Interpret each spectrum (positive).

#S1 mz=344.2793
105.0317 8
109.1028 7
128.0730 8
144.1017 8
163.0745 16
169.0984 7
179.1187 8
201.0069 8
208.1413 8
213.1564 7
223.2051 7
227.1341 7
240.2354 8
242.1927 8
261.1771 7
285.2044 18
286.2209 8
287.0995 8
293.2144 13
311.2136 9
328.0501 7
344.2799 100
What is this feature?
Ion formula probably C19H38NO4+. RT = 4.8 min

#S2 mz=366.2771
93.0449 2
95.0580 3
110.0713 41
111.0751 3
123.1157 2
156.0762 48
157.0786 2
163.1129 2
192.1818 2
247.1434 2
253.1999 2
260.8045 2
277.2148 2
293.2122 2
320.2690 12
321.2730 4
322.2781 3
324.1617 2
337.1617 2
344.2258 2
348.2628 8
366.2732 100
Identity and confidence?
Tentatively C14:0 N-Acyl Histidine, CCCCCCCCCCCCCC(=O)NC(Cc1cnc[nH]1)C(=O)O or a related isomer (C20H35N3O3, [M+H]+). RT = 4.9 min.
Fragment ions: 93.0449 = C5H5N2+; 95.0580 = C5H7N2+; 110.0713 = C5H8N3+; 123.1157 = C9H15+; 156.0762 = C6H10N3O2+; 277.2148 = C18H29O2+ loss of C2H7N3O; 320.2690 = C19H34N3O+ loss of CH2O2; 348.2628 = C20H34N3O2+ loss of H2O; 366.2732 = precursor
Chance of each structure for C20H35N3O3 [M+H]+: C14:0 N-Acyl Histidine, CCCCCCCCCCCCCC(=O)NC(Cc1cnc[nH]1)C(=O)O, p=0.26; CCC(C)CC(C)CC(C)CC(C)C(=O)NC(Cc1cnc[nH]1)C(=O)O (in silico), p=0.03; something else, p=0.71

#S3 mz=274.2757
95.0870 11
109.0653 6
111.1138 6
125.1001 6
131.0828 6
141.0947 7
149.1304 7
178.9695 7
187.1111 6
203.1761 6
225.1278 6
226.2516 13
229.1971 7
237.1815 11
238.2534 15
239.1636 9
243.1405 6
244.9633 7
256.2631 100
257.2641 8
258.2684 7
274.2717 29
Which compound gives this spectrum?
Ion formula probably C16H36NO2+. RT = 4.9 min.
Fragment ions: 149.1304 = C11H17+ loss of C5H19NO2; 226.2516 = C15H32N+ loss of CH4O2; 238.2534 = C16H32N+ loss of 2 H2O; 256.2631 = C16H34NO+ loss of H2O; 274.2717 = precursor

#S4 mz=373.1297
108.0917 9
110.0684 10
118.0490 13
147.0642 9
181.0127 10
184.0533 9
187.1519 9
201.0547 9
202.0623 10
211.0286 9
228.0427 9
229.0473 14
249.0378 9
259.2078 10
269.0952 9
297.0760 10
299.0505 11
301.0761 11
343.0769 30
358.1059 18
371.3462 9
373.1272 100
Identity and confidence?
Tentatively Tangeritin, COc1ccc(-c2cc(=O)c3c(OC)c(OC)c(OC)c(OC)c3o2)cc1 or a related isomer (C20H20O7, [M+H]+). RT = 4.9 min

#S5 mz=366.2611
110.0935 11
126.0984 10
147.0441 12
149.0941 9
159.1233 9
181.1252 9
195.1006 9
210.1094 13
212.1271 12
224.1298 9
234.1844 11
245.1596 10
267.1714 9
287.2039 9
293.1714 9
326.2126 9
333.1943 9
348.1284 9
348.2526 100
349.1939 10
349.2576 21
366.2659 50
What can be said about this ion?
Ion formula probably C21H36NO4+. This scan alone may not settle the call. RT = 5.0 min.
Fragment ions: 147.0441 = C9H7O2+; 149.0941 = C10H13O+; 195.1006 = C11H15O3+ loss of C10H21NO; 210.1094 = C11H16NO3+ loss of C10H20O; 212.1271 = C11H18NO3+ loss of C10H18O; 234.1844 = C15H24NO+ loss of C6H12O3; 267.1714 = C19H23O+ loss of C2H13NO3; 293.1714 = C17H25O4+ loss of C4H11N; 348.2526 = C21H34NO3+ loss of H2O; 366.2659 = precursor

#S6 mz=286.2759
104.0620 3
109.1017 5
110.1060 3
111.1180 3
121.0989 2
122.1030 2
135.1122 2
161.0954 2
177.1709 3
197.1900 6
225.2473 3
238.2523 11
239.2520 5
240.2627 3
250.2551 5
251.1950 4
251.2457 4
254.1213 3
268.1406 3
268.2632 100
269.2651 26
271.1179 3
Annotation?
Tentatively 1-aminoheptadec-3-ene-1,2-diol, CCCCCCCCCCCCCC=CC(O)C(N)O or a related isomer (C17H35NO2, [M+H]+). RT = 5.0 min.
Fragment ions: 109.1017 = C8H13+ loss of C9H23NO2; 197.1900 = C13H25O+ loss of C4H11NO; 238.2523 = C16H32N+ loss of CH4O2; 268.2632 = C17H34NO+ loss of H2O

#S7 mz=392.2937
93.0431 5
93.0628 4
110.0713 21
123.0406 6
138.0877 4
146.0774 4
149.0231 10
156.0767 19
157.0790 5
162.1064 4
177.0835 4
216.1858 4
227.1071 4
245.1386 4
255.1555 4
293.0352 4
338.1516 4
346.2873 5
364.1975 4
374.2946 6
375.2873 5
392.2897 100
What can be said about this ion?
Tentatively His-C16:1, CCCCCCC=CCCCCCCCC(=O)NC(Cc1ncc[nH]1)C(=O)O or a related isomer (C22H37N3O3, [M+H]+). Likely class: Carboxylic acids and derivatives. RT = 5.1 min.
Fragment ions: 93.0431 = C5H5N2+; 110.0713 = C5H8N3+; 138.0877 = C3H12N3O3+; 149.0231 = C8H5O3+; 156.0767 = C6H10N3O2+; 346.2873 = C21H36N3O+ loss of CH2O2; 392.2897 = precursor
Chance of each structure for C22H37N3O3 [M+H]+: His-C16:1, CCCCCCC=CCCCCCCCC(=O)NC(Cc1ncc[nH]1)C(=O)O, p=0.32; something else, p=0.68

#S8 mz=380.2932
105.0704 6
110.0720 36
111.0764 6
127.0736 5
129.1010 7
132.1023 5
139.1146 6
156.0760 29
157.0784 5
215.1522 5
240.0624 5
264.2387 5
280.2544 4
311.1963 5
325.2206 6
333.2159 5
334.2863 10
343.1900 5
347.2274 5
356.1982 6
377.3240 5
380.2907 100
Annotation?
Tentatively His-C15:0, CCCCCCCCCCCCCCC(=O)NC(Cc1ncc[nH]1)C(=O)O or a related isomer (C21H37N3O3, [M+H]+). RT = 5.1 min.
Fragment ions: 105.0704 = C8H9+; 127.0736 = C7H11O2+; 129.1010 = C6H13N2O+; 132.1023 = C6H14NO2+; 156.0760 = C6H10N3O2+; 334.2863 = C20H36N3O+ loss of CH2O2; 380.2907 = precursor

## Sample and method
Organism: Homo sapiens
MS platform: maXis
Material: skin swab
Dataset: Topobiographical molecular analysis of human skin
